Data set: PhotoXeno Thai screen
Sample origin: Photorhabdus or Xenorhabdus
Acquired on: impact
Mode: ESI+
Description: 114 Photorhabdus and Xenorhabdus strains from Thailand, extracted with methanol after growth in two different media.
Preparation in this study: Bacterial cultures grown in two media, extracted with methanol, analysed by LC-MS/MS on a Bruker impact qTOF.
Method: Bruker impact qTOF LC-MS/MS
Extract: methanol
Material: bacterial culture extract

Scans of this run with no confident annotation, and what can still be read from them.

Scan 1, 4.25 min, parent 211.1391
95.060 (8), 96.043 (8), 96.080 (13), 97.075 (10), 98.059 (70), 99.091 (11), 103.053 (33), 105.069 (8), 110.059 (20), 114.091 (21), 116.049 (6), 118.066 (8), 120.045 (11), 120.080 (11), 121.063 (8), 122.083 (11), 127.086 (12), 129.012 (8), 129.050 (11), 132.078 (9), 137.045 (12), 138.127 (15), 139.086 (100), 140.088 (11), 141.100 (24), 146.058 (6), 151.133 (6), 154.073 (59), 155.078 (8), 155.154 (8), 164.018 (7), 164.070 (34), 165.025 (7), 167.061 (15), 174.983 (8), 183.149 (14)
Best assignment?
Fragments with one fitting formula: 99.091 C5H11N2+.

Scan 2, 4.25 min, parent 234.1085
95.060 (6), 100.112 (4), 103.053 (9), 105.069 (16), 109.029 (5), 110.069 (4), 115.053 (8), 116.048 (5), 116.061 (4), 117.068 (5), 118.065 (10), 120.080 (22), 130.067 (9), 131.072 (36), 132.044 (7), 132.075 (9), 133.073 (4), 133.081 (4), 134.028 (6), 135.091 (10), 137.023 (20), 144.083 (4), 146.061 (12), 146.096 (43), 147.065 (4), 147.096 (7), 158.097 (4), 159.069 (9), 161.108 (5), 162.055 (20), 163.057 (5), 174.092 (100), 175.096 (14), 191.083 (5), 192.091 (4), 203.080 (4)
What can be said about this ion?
Ranked ion formulas (unconfirmed): C13H16NO3+, score 0.27.

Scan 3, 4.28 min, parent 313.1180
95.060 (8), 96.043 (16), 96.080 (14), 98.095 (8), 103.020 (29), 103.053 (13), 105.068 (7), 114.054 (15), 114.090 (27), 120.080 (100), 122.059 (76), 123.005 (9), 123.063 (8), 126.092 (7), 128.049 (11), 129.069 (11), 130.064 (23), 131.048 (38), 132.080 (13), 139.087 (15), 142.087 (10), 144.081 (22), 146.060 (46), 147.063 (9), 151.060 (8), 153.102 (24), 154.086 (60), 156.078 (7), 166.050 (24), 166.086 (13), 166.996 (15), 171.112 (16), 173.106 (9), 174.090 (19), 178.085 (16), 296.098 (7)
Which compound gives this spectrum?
Tentative composition C14H21N2O4S+. A better scan would help confirm this.
Peaks: 95.060: C5H7N2+; 96.043: C5H6NO+; 96.080: C6H10N+; 98.095: C6H12N+; 103.020: C4H7OS+; 103.053: C8H7+; 105.068: C8H9+; 114.054: C5H8NO2+; 114.090: C6H12NO+; 120.080: C8H10N+; 122.059: C7H8NO+; 126.092: C7H12NO+; 128.049: C9H6N+; 129.069: C10H9+; 130.064: C9H8N+; 131.048: C9H7O+; 132.080: C9H10N+; 139.087: C7H11N2O+; 142.087: C7H12NO2+; 144.081: C10H10N+; 146.060: C9H8NO+; 153.102: C8H13N2O+; 154.086: C8H12NO2+; 156.078: C11H10N+; 166.050: C8H8NO3+; 166.086: C9H12NO2+; 171.112: C8H15N2O2+; 173.106: C11H13N2+; 174.090: C11H12NO+; 178.085: C10H12NO2+

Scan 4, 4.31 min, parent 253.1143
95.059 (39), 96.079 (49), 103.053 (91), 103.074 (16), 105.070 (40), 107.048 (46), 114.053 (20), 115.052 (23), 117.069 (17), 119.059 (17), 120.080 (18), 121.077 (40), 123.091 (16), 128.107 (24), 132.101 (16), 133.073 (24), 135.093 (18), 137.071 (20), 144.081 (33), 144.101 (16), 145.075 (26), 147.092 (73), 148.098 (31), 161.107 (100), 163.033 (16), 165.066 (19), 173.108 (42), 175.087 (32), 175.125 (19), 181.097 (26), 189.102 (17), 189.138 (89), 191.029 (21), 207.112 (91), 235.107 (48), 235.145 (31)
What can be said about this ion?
Tentative composition C12H17N2O4+.
Peaks: 95.059: C5H7N2+; 96.079: C6H10N+; 103.053: C8H7+; 103.074: C5H11O2+; 105.070: C8H9+; 107.048: C7H7O+; 114.053: C5H8NO2+; 115.052: C9H7+; 117.069: C9H9+; 119.059: C7H7N2+; 120.080: C8H10N+; 121.077: C7H9N2+; 123.091: C7H11N2+; 128.107: C7H14NO+; 132.101: C6H14NO2+; 137.071: C7H9N2O+; 144.081: C10H10N+; 144.101: C7H14NO2+; 145.075: C9H9N2+; 147.092: C9H11N2+; 161.107: C10H13N2+ loss of C2H4O4; 165.066: C8H9N2O2+ loss of C4H8O2; 175.087: C10H11N2O+ loss of C2H6O3; 181.097: C9H13N2O2+ loss of C3H4O2; 189.102: C11H13N2O+ loss of CH2O2 + H2O; 207.112: C11H15N2O2+ loss of CH2O2; 235.107: C12H15N2O3+ loss of H2O
Candidates for C12H16N2O4 [M+H]+, with the chance of each: 3-ethyl-2,5-pyrazinedipropanoic acid, CCc1nc(CCC(=O)O)cnc1CCC(=O)O, p=0.38; none of these, p=0.62

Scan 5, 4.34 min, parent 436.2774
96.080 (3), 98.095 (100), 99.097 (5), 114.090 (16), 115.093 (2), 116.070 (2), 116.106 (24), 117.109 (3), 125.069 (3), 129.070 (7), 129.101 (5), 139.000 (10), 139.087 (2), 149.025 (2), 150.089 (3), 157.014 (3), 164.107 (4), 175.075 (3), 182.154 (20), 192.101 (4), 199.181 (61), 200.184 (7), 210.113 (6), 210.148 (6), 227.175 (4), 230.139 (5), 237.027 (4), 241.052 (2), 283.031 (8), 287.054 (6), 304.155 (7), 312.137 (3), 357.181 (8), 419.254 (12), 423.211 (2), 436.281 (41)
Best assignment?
Neutral losses: NH3 to 419.254. Ranked ion formulas (unconfirmed): C23H38N3O5+, score 0.72. The first would be C23H37N3O5 as [M+H]+. Assuming C23H38N3O5+: fragment formulas: 419.254 C23H35N2O5+, 304.155 C17H22NO4+, 230.139 C11H20NO4+, 227.175 C12H23N2O2+, 210.148 C12H20NO2+, 210.113 C11H16NO3+, 199.181 C11H23N2O+, 192.101 C11H14NO2+, 182.154 C11H20NO+, 129.101 C6H13N2O+, 129.070 C10H9+, 116.106 C6H14NO+, 114.090 C6H12NO+, 98.095 C6H12N+.

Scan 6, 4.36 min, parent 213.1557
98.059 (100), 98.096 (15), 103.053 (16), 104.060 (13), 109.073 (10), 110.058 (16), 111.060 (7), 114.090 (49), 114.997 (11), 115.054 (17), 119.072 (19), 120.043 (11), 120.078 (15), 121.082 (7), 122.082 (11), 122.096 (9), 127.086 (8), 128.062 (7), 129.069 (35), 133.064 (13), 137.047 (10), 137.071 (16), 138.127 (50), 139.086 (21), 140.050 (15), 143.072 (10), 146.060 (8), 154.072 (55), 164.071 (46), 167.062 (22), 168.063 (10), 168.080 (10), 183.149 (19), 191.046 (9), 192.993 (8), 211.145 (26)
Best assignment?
The ion is C11H21N2O2+. A better scan would help confirm this.
Peaks: 98.059: C5H8NO+; 98.096: C6H12N+; 103.053: C8H7+; 110.058: C6H8NO+; 114.090: C6H12NO+ loss of C5H9NO; 115.054: C9H7+ loss of C2H14N2O2; 120.078: C8H10N+ loss of C3H11NO2; 122.096: C8H12N+ loss of C3H9NO2; 127.086: C6H11N2O+ loss of C5H10O; 138.127: C9H16N+ loss of C2H5NO2; 139.086: C7H11N2O+ loss of C4H10O; 183.149: C10H19N2O+ loss of CH2O

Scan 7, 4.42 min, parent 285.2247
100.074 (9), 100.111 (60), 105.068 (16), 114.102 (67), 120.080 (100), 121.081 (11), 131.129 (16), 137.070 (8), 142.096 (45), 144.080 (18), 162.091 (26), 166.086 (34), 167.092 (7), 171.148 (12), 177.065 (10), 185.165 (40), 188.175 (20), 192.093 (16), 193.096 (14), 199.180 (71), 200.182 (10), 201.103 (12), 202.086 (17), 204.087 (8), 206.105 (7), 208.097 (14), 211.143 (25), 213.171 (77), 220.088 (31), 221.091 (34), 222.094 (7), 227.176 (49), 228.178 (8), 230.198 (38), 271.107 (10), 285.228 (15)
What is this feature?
Fragments with one fitting formula: 131.129 C5H15N4+, 100.111 C6H14N+.

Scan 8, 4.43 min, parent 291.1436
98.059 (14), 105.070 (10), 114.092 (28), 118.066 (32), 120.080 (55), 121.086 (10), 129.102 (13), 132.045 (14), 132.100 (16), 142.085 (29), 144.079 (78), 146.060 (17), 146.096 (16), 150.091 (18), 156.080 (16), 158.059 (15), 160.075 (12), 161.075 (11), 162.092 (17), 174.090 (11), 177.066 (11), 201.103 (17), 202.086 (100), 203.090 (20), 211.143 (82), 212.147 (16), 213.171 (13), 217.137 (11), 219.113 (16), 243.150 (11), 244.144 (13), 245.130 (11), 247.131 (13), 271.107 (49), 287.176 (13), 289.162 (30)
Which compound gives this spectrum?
Tentative composition C14H19N4O3+.
Peaks: 98.059: C5H8NO+; 105.070: C8H9+; 114.092: C6H12NO+; 118.066: C8H8N+; 120.080: C8H10N+; 129.102: C6H13N2O+; 132.045: C8H6NO+; 132.100: C6H14NO2+; 142.085: C7H12NO2+; 144.079: C10H10N+; 146.060: C9H8NO+; 146.096: C10H12N+; 150.091: C9H12NO+; 156.080: C11H10N+; 158.059: C10H8NO+; 160.075: C10H10NO+; 162.092: C10H12NO+; 174.090: C11H12NO+; 177.066: C9H9N2O2+; 201.103: C12H13N2O+ loss of C2H6N2O2; 202.086: C12H12NO2+ loss of C2H7N3O; 219.113: C12H15N2O2+ loss of C2H4N2O

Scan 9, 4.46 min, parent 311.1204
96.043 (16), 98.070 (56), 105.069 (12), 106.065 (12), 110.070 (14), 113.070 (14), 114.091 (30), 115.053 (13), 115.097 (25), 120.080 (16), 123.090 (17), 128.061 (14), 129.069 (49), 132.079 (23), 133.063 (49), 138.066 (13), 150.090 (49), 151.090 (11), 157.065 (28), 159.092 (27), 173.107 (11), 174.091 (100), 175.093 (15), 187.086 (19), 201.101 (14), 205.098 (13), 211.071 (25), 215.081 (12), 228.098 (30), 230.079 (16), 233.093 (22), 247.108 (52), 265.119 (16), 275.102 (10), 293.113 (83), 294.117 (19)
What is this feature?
Tentative composition C14H19N2O6+. A better scan would help confirm this.
Peaks: 96.043: C5H6NO+; 105.069: C8H9+; 106.065: C7H8N+; 113.070: C5H9N2O+; 114.091: C6H12NO+; 115.053: C9H7+; 120.080: C8H10N+; 123.090: C7H11N2+; 129.069: C10H9+; 132.079: C9H10N+; 133.063: C9H9O+; 150.090: C9H12NO+; 157.065: C11H9O+; 159.092: C10H11N2+; 173.107: C11H13N2+; 174.091: C11H12NO+; 187.086: C11H11N2O+; 201.101: C12H13N2O+; 205.098: C11H13N2O2+; 211.071: C9H11N2O4+; 215.081: C12H11N2O2+ loss of C2H8O4; 230.079: C13H12NO3+ loss of CH7NO3; 233.093: C12H13N2O3+ loss of C2H6O3; 247.108: C13H15N2O3+ loss of CH2O2 + H2O; 265.119: C13H17N2O4+ loss of CH2O2; 275.102: C14H15N2O4+ loss of 2 H2O; 293.113: C14H17N2O5+ loss of H2O

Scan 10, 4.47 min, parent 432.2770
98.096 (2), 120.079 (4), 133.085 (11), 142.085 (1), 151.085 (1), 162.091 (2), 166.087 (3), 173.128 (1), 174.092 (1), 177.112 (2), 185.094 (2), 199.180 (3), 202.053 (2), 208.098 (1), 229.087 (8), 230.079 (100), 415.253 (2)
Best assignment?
Tentative composition C18H42NO10+.

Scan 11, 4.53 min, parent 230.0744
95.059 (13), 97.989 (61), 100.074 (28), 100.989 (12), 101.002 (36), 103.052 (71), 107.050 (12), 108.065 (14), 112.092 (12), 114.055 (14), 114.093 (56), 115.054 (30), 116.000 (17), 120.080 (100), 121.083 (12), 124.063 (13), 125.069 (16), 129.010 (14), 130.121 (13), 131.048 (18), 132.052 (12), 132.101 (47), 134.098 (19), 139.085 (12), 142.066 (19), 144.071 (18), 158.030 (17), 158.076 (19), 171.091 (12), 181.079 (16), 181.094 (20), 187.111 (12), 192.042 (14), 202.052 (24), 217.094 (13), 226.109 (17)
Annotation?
The ion is C11H13NNaO3+. Another ion of the same compound would help confirm this. Some main peaks are unassigned, so the spectrum may be mixed.

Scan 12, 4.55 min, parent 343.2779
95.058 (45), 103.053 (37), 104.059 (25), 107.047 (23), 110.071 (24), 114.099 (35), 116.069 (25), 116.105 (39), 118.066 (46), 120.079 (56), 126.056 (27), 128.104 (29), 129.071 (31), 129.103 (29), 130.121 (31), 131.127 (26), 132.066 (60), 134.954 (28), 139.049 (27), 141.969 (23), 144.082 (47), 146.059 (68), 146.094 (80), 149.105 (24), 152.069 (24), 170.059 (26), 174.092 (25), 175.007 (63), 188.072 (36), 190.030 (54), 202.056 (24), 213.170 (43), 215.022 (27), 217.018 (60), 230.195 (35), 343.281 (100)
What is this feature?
Fragments with one fitting formula: 131.127 C5H15N4+, 126.056 C6H8NO2+, 116.069 C5H10NO2+.

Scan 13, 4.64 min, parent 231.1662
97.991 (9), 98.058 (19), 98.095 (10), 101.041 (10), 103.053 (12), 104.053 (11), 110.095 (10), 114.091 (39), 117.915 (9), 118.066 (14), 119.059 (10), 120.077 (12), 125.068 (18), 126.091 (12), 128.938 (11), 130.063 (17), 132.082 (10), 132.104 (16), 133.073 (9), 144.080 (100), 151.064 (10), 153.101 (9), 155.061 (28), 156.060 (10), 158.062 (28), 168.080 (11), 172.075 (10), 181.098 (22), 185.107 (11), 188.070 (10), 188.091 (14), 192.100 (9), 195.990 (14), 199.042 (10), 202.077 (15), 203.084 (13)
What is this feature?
Fragments with one fitting formula: 98.095 C6H12N+.

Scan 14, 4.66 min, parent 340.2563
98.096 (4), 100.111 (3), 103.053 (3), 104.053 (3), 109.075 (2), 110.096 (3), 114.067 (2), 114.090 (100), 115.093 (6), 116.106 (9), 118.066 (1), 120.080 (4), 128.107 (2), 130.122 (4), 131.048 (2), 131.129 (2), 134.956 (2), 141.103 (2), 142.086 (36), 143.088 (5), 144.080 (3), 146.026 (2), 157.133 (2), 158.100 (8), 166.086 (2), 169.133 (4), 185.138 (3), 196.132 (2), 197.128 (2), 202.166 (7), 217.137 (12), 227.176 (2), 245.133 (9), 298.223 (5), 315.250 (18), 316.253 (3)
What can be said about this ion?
Ranked ion formulas (unconfirmed): C18H34N3O3+, score 0.09.

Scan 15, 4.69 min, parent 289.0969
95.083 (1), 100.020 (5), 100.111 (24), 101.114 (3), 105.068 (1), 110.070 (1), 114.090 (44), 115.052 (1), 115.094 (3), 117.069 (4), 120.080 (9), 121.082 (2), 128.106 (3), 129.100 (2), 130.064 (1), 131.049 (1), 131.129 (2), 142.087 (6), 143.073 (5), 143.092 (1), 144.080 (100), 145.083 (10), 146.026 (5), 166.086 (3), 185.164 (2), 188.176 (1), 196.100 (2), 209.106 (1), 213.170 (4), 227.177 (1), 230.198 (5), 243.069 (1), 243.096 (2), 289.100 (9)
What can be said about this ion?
Fragments with one fitting formula: 100.111 C6H14N+. Ranked ion formulas (unconfirmed): C15H17N2O2S+, score 0.12.

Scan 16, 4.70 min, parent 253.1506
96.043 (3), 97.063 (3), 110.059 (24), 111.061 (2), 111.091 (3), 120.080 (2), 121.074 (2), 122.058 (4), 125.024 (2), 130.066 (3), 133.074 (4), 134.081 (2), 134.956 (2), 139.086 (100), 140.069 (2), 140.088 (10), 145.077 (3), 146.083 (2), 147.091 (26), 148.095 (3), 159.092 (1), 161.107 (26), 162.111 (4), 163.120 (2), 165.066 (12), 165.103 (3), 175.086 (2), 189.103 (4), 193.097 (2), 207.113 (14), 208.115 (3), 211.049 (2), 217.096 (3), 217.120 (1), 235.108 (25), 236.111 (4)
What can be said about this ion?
Ranked ion formulas (unconfirmed): C13H21N2O3+, score 0.12.
